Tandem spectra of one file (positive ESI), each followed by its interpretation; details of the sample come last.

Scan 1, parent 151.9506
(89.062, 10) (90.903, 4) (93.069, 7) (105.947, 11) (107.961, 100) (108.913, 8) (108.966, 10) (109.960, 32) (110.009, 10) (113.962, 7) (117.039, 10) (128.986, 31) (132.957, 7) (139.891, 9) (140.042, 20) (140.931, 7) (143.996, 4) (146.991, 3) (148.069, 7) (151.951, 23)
Likely inorganic or metal-containing ion. Eluted at 254 s.

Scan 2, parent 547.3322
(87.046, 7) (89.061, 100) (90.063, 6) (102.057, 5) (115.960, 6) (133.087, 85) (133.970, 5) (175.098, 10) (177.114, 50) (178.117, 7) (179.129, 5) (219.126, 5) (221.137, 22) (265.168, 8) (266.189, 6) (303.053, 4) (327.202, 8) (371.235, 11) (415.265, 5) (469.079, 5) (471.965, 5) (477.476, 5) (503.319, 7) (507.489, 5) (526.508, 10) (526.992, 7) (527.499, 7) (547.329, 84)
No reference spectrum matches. Formula: undetermined. Eluted at 257 s.

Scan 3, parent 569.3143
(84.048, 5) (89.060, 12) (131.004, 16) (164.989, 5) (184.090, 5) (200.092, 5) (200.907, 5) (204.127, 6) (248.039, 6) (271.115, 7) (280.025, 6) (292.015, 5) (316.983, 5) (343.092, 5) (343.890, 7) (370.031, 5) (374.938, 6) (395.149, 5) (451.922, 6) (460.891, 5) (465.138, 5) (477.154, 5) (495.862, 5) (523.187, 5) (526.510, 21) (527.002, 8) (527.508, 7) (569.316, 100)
The ion is C24H50NaO13+. This ion alone may not settle the call. Eluted at 259 s.

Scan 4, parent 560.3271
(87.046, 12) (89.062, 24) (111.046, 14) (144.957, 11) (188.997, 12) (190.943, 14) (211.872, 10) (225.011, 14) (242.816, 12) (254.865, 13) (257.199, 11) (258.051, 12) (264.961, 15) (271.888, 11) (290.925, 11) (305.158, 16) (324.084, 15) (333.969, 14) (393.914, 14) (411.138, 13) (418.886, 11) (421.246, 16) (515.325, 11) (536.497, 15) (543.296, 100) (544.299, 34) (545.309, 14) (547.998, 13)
The ion is C24H50NO13+. This scan alone may not settle the call. Much of the strong signal is not assigned to this ion. Eluted at 249 s.

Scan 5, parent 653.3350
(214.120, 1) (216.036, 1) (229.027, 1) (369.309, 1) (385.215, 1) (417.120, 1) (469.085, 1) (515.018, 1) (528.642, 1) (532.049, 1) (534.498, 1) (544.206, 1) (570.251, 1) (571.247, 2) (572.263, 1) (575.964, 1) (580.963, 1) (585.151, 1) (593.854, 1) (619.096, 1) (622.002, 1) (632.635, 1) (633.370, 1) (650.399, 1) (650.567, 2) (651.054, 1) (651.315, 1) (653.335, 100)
Best ion formula, uncertain: C28H54NaO15+. This ion alone may not settle the call. Eluted at 262 s.

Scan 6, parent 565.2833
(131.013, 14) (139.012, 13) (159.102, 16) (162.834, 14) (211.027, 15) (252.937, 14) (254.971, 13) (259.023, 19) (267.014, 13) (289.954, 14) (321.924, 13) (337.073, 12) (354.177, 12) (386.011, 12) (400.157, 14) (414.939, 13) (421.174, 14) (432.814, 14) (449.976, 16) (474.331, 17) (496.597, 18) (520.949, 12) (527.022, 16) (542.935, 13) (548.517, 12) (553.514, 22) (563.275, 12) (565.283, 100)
Best ion formula, uncertain: C24H46NaO13+. This ion alone may not settle the call. Much of the strong signal is not assigned to this ion. Eluted at 251 s.

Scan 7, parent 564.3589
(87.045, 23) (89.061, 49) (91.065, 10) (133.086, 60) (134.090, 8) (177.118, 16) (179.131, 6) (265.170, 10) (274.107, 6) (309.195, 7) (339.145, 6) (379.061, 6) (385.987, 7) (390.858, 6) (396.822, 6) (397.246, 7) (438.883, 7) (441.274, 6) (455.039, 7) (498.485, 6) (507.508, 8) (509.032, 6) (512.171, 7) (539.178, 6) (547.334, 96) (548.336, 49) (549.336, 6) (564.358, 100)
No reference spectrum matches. Formula: undetermined. Precursor loses NH3 to 547.334. Eluted at 258 s.

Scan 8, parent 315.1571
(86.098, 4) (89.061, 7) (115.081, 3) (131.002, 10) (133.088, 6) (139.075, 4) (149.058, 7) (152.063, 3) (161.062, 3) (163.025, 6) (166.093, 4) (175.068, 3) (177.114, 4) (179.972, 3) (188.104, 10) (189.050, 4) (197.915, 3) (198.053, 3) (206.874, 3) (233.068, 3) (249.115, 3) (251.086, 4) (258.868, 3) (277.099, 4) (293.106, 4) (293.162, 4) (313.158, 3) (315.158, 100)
Best ion formula, uncertain: C17H24NaO4+. This ion alone may not settle the call. Eluted at 264 s.

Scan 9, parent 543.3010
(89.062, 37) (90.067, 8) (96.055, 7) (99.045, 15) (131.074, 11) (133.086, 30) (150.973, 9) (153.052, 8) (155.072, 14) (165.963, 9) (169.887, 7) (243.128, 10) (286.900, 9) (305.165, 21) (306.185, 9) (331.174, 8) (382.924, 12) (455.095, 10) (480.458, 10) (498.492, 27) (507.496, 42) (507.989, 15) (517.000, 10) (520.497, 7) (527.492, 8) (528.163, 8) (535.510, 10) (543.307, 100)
Best ion formula, uncertain: C24H47O13+. This scan alone may not settle the call. Eluted at 248 s.

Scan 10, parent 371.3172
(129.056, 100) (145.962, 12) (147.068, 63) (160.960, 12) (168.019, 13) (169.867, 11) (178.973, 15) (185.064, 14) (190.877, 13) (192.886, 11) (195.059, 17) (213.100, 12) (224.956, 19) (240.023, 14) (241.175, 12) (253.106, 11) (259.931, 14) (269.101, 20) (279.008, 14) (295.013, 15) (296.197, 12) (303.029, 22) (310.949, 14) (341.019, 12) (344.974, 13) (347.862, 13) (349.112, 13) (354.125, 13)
Best ion formula, uncertain: C22H43O4+. This scan alone may not settle the call. Much of the strong signal is not assigned to this ion. Eluted at 244 s.

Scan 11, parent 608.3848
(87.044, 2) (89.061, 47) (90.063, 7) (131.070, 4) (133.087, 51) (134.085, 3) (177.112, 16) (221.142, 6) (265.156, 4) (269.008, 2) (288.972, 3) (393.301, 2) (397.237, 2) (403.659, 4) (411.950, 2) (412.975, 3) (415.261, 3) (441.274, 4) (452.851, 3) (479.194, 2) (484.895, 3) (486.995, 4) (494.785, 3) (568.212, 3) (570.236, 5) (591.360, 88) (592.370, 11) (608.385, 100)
Likely HO-PEG13-OH, OCCOCCOCCOCCOCCOCCOCCOCCOCCOCCOCCOCCOCCO (C26H54O14, [M+NH4]+). This scan alone may not settle the call. Eluted at 263 s.
Annotated peaks: 131.070 C6H11O3+; 133.087 C6H13O3+; 591.360 C26H55O14+ (NH3 lost); 608.385 C26H58NO14+ precursor
Structure candidates for C26H54O14 [M+NH4]+, most likely first: HO-PEG13-OH, OCCOCCOCCOCCOCCOCCOCCOCCOCCOCCOCCOCCOCCO: 89%; something else: 11%

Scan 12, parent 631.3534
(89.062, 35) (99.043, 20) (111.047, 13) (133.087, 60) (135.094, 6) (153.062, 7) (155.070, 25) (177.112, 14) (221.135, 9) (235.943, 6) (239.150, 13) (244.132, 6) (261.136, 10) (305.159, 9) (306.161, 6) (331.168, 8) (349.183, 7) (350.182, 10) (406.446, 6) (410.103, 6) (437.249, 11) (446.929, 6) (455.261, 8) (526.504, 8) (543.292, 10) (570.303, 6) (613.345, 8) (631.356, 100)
Best ion formula, uncertain: C28H55O15+. This scan alone may not settle the call. Eluted at 261 s.

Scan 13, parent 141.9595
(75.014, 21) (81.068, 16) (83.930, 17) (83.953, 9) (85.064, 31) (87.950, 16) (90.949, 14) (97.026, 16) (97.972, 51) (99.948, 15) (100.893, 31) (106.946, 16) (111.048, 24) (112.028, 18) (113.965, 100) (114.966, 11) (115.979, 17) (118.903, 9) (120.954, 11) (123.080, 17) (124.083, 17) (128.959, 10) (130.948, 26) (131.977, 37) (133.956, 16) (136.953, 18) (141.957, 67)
Likely inorganic or metal-containing ion. Eluted at 253 s.

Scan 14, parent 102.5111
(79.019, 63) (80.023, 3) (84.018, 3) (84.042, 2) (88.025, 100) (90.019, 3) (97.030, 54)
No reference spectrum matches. Formula: undetermined. Eluted at 245 s.

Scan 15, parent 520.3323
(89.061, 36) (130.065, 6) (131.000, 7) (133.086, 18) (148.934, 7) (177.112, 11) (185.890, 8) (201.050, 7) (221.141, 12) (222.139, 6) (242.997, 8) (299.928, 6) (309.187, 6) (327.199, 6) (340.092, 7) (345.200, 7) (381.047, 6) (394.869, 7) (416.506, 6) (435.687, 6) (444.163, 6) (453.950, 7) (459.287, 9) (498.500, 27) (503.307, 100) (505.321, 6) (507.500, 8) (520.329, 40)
Likely undecaethylene glycol, OCCOCCOCCOCCOCCOCCOCCOCCOCCOCCOCCO (C22H46O12, [M+NH4]+). Eluted at 251 s.
Annotated peaks: 133.086 C6H13O3+; 177.112 C8H17O4+; 221.141 C10H21O5+; 503.307 C22H47O12+ (NH3 lost)
Structure candidates for C22H46O12 [M+NH4]+, most likely first: undecaethylene glycol, OCCOCCOCCOCCOCCOCCOCCOCCOCCOCCOCCO: 83%; something else: 17%

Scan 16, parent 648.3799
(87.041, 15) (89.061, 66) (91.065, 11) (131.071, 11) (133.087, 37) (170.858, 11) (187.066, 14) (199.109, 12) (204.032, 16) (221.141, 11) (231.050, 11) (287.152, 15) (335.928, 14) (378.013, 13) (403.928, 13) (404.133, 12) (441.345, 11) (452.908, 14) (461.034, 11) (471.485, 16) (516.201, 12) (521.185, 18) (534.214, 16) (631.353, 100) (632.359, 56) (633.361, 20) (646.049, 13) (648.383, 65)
Best ion formula, uncertain: C28H58NO15+. This scan alone may not settle the call. Eluted at 262 s.

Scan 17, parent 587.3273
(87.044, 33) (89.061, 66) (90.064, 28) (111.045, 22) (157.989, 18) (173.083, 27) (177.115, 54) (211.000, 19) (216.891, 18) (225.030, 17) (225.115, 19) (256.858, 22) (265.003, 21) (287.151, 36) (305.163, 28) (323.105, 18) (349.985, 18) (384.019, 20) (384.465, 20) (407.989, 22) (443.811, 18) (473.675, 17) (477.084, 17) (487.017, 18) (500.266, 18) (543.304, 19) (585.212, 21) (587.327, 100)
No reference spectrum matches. Formula: undetermined. Eluted at 256 s.

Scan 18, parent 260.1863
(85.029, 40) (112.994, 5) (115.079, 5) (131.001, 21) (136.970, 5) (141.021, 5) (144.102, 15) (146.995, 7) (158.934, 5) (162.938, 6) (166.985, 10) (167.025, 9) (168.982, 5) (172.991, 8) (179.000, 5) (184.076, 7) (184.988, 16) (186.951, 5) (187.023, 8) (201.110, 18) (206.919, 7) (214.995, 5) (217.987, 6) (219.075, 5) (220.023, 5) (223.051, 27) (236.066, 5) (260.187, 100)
Best ion formula, uncertain: C13H26NO4+. Eluted at 261 s.

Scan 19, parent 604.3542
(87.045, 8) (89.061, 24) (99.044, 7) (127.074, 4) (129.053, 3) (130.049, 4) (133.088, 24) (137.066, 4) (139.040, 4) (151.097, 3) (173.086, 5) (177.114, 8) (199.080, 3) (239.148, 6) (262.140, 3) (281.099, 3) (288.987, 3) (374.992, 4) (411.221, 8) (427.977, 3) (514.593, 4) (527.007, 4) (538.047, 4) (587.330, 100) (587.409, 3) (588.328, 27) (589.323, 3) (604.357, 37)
The ion is C26H54NO14+. This scan alone may not settle the call. Eluted at 254 s.
Annotated peaks: 87.045 C4H7O2+; 89.061 C4H9O2+; 99.044 C5H7O2+; 177.114 C8H17O4+; 587.330 C26H51O14+ (NH3 lost); 588.328 C25H50NO14+ (CH4 lost); 604.357 C26H54NO14+ precursor

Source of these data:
Species: Mus musculus
Acquired on: maXis 4G
Study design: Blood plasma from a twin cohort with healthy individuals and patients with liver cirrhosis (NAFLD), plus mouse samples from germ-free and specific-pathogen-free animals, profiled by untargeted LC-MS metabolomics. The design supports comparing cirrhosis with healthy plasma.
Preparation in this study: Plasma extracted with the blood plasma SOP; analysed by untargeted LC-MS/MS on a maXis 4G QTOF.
Group: germ-free mouse
Data set: Nobel twin study blood plasma
Repository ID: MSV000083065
